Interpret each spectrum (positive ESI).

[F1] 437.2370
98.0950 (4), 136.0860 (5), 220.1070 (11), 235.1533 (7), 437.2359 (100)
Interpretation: Tentatively Nonaethylene glycol, OCCOCCOCCOCCOCCOCCOCCOCCOCCO (C18H38O10, [M+Na]+). Another ion of the same compound would help confirm this. RT = 180 s.
Annotated peaks: 437.2359: C18H38NaO10+ precursor; 235.1533: C11H23O5+

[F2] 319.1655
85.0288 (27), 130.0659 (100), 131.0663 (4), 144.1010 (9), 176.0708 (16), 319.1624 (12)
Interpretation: Tentatively C[N+](C)(C)CC(CC(=O)[O-])OC(=O)Cc1c[nH]c2ccccc12 (C17H22N2O4, [M+H]+). Class: Indoles and derivatives. RT = 175 s.
Chance of each structure for C17H22N2O4 [M+H]+: 0.64 C[N+](C)(C)CC(CC(=O)[O-])OC(=O)Cc1c[nH]c2ccccc12; 0.36 other
Annotated peaks: 319.1624: C17H23N2O4+ precursor; 176.0708: C10H10NO2+; 144.1010: C7H14NO2+; 130.0659: C9H8N+; 85.0288: C4H5O2+

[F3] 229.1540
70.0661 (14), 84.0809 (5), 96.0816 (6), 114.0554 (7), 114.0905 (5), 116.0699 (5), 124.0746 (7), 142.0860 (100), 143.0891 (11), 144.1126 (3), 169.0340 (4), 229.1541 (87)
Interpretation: Tentatively Tmap, CC(C(=O)N1CCCC1C(=O)[O-])[N+](C)(C)C (C11H21N2O3, [M]+). RT = 19 s.
Chance of each structure: 0.68 Tmap, CC(C(=O)N1CCCC1C(=O)[O-])[N+](C)(C)C as [M]+; 0.03 C[N+](C)(C)CCC(=O)N1CCCC1C(=O)O as [M]+ (in silico); 0.29 other
Annotated peaks: 229.1541: C11H21N2O3+ precursor; 142.0860: C7H12NO2+; 124.0746: C7H10NO+; 116.0699: C5H10NO2+; 114.0905: C6H12NO+; 114.0554: C5H8NO2+; 96.0816: C6H10N+; 84.0809: C5H10N+; 70.0661: C4H8N+

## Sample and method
MS platform: maXis
This injection: run type: blank; method: C18 RP-UHPLC, positive, Bruker maXis Impact
Data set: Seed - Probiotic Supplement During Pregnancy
Tags: vaginal swabs, rectal swabs, urine, probiotic, pregnant
Repository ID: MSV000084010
